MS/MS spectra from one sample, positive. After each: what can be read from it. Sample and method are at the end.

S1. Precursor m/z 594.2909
133.0599,64 "C4H9N2O3+"
165.0849,40
170.0596,51 "C11H8NO+"
183.1508,72
186.1285,47
187.1035,60
201.1196,51 "C7H18N2NaO3+"
217.1119,39
217.1517,39
227.1659,63
263.1354,51 "C12H20N2NaO3+"
273.1206,49
292.9107,45
338.1490,225
366.1447,42
382.0676,51
384.1536,182
481.2052,719
482.2125,184
503.2424,64
592.2783,79
594.2874,999 "precursor"
Best ion formula, uncertain: C29H41N5NaO7+. This scan alone may not settle the call. Elutes at 357 s.

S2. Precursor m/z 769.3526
97.0285,59 "C5H5O2+"
129.1014,76 "C6H13N2O+"
200.0980,59
212.1033,151 "C12H15NNaO+"
212.1370,60
214.1573,68 "C15H20N+"
227.0984,81
229.1532,333 "C11H21N2O3+"
230.1144,170 "C12H17NNaO2+"
231.1158,71
241.0851,60 "C15H13O3+"
244.1281,429 "C10H18N3O4+"
245.1345,89
316.1578,69
323.1637,74
383.1487,60
424.2488,63
509.2376,68
534.2148,89
672.2941,206
673.2946,116
769.3526,999 "precursor"
Ion C39H50N6NaO9+, likely [M+Na]+ of C39H50N6O9; structure open. This ion alone may not settle the call. Elutes at 359 s.

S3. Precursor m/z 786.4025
199.1075,247 "C9H15N2O3+"
215.1406,65
217.1353,139
227.1046,412
229.1151,155 "C8H15N5O3+•"
245.1264,132 "C14H17N2O2+"
247.1310,99 "C15H19O3+"
261.1025,52 "C5H17N4O8+"
268.1698,81
272.1589,98 "C12H22N3O4+"
296.1616,218
326.1717,60 "C16H20N7O+"
327.1717,74
344.1817,999 "C16H22N7O2+"
345.1855,148
414.1265,66
443.2299,92 "C28H31N2O3+"
471.2238,64
491.2534,65 "C29H35N2O5+"
526.2863,62
588.2963,203 "C24H42N7O10+"
589.3068,81
Ion C38H56N7O11+, likely [M+H]+ of C38H55N7O11; structure open. Elutes at 361 s.

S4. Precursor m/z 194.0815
103.0530,283 "C8H7+ (loss of C2H5NO3)"
105.0695,269 "C8H9+ (loss of C2H3NO3)"
107.0525,55
118.0641,97 "C8H8N+ (loss of C2H4O3)"
120.0810,999 "C8H10N+ (loss of C2H2O3)"
121.0810,103
132.0787,59
133.0571,64
135.0427,195 "C8H7O2+ (loss of C2H5NO)"
136.0453,56
146.0823,58
149.0741,51
171.0114,154
188.9305,118
190.9590,71
192.1573,54
[M+H]+ of C10H11NO3; best candidate, uncertain: N-Formyl-phenylalanine, O=CNC(Cc1ccccc1)C(=O)O. This scan alone may not settle the call. Elutes at 364 s.
Structure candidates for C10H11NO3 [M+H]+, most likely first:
  N-Formyl-phenylalanine, O=CNC(Cc1ccccc1)C(=O)O 0.69
  other 0.31

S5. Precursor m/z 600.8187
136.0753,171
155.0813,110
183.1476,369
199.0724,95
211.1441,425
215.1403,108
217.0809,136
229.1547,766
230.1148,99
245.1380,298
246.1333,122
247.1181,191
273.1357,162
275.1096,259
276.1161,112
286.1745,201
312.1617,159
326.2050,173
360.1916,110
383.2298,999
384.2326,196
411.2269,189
By mass alone: 136.0753 C8H10NO+. Elutes at 367 s.

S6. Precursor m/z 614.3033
102.0552,264 "C4H8NO2+"
130.0497,84 "C5H8NO3+"
132.0999,120
183.1486,190 "C10H19N2O+"
195.0721,93 "C4H11N4O5+"
197.1280,999 "C10H17N2O2+"
198.1353,135
211.1444,177
213.0887,129 "C12H11N3O+•"
225.1244,303 "C14H15N3+•"
229.1595,108
231.0991,134 "C12H13N3O2+•"
241.0802,427 "C10H13N2O5+"
243.1354,570 "C14H17N3O+•"
244.1316,153 "C15H18NO2+"
259.0942,363
261.1359,462 "C15H19NO3+•"
289.1269,227
326.1676,120
354.1638,453 "C16H24N3O6+"
372.1739,105 "C16H26N3O7+"
483.2065,127 "C21H31N4O9+"
Best ion formula, uncertain: C27H44N5O11+. This scan alone may not settle the call. Elutes at 368 s.

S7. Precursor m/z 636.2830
104.0635,75
183.1127,78
187.0689,123
197.1267,167 "C10H17N2O2+"
198.0843,69 "C6H13N3NaO3+"
228.1131,71
229.1551,113 "C14H22NaO+"
241.1226,74
291.0967,132
348.1512,105
376.1469,282
377.1413,102
385.2059,73
392.2131,71
394.1655,127 "C14H29NNaO10+"
470.2170,72
521.1978,135
523.1993,755
524.2003,170
525.2019,69
634.2802,95
636.2815,999 "precursor"
Best ion formula, uncertain: C27H43N5NaO11+. This ion alone may not settle the call. Elutes at 370 s.

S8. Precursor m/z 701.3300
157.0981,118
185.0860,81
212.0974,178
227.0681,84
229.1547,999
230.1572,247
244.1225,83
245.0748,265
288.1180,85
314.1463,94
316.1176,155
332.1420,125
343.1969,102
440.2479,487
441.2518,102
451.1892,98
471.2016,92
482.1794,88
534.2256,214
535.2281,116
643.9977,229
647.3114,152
Ranked ion formulas (unconfirmed): C40H44F3N4O4+, score 0.57. The first would be C40H43F3N4O4 as [M+H]+. Assuming C40H44F3N4O4+: peaks explained: 245.0748 C18H10F+, 244.1225 C14H15FN3+, 229.1547 C11H21N2O3+, 212.0974 C10H12F2N3+. Elutes at 384 s.

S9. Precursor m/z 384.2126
100.0712,51
102.0552,51 "C4H8NO2+"
115.0833,87
132.0780,54
142.0859,110 "C7H12NO2+"
146.0927,101
152.0608,69
153.1438,79
155.0835,53
183.0794,67 "C13H11O+"
207.1163,52 "C16H15+"
215.1403,999 "C13H17N3+•"
216.1441,79
229.1528,56 "C11H21N2O3+"
239.1265,58 "C13H19O4+"
248.0750,53
266.9242,61
267.1347,188 "C16H17N3O+•"
290.0782,58
290.1507,56
325.8640,54
358.1234,54
Ion C18H30N3O6+, likely [M+H]+ of C18H29N3O6; structure open. This scan alone may not settle the call. Elutes at 388 s.

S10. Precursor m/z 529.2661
119.0101,25
127.0559,27
130.0664,83
154.0952,25
159.0815,28
199.1300,28
203.0970,45
216.1389,32
221.0831,25
227.1177,999 "C14H15N2O+"
228.1314,31
229.1506,62
231.1076,31
244.1123,25
244.1336,26
253.1041,25
255.1121,692 "C15H15N2O2+"
256.1154,164
283.1064,212 "C16H15N2O3+"
284.1065,71 "C20H14NO+"
288.1195,26
295.2149,26
Best ion formula, uncertain: C27H37N4O7+. This ion alone may not settle the call. Elutes at 392 s.

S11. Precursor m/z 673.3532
187.1091,22 "C11H16NaO+"
222.1217,24
230.1574,18 "C7H21N5NaO2+"
245.1190,18
266.1149,25
314.1479,22 "C17H20N3O3+"
334.1749,28
349.1812,18
402.2324,43 "C17H32N5O6+"
403.2424,23
417.2075,23
430.2401,18
448.2472,25 "C28H34NO4+"
462.2347,97
463.2363,34
545.2950,239 "C28H41N4O7+"
546.2971,51
628.3340,152
629.3370,25
656.3315,48
657.3309,57 "C31H48N5NaO9+•"
673.3527,999 "precursor"
Ion C31H50N6NaO9+, likely [M+Na]+ of C31H50N6O9; structure open. Elutes at 415 s.

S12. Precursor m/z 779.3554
184.1050,47 "C6H15N3NaO2+"
211.1397,86
212.1045,45
217.1144,45 "C7H18N2NaO4+"
241.0793,67
244.1245,164 "C5H18N5O6+"
279.0514,44
280.0406,45
296.0697,91
312.1977,52
343.1556,44 "C9H23N6O8+"
382.1519,44
408.1839,45
411.1901,101
472.1473,49
541.1299,50 "C23H21N6O10+"
545.5237,57
551.2431,65
634.2766,67
680.2891,396
681.3027,78
779.3557,999 "precursor"
Best ion formula, uncertain: C37H52N6NaO11+. This ion alone may not settle the call. Elutes at 415 s.

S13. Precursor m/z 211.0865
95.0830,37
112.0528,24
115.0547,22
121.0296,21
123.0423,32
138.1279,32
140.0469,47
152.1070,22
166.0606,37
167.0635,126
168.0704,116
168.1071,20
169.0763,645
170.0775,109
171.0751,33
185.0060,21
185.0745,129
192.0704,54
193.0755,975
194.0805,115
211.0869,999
Best ion formula, uncertain: C13H11N2O+. The call may need more than this one scan. Elutes at 438 s.

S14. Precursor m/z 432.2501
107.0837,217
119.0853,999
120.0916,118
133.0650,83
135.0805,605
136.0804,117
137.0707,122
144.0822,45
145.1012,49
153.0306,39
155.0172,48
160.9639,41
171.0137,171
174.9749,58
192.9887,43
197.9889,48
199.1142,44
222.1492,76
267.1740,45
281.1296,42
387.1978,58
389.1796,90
By mass alone: 137.0707 C7H9N2O+, 135.0805 C9H11O+, 119.0853 C9H11+. Elutes at 453 s.

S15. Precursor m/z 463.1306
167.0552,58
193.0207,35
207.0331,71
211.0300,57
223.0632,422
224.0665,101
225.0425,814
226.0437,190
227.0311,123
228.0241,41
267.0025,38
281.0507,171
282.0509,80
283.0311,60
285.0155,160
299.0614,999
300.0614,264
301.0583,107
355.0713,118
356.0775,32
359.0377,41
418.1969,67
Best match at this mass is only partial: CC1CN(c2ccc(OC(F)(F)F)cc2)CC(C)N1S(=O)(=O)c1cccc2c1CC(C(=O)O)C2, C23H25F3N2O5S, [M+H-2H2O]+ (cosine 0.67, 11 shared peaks). Elutes at 548 s.

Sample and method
MS platform: maXis
Medium: BHI broth, anaerobic
Time: day 6
Run type: medium control
Extract: methanol-water (4:1)
Study: C.acnes and S.aureus BHI coculture
Tags: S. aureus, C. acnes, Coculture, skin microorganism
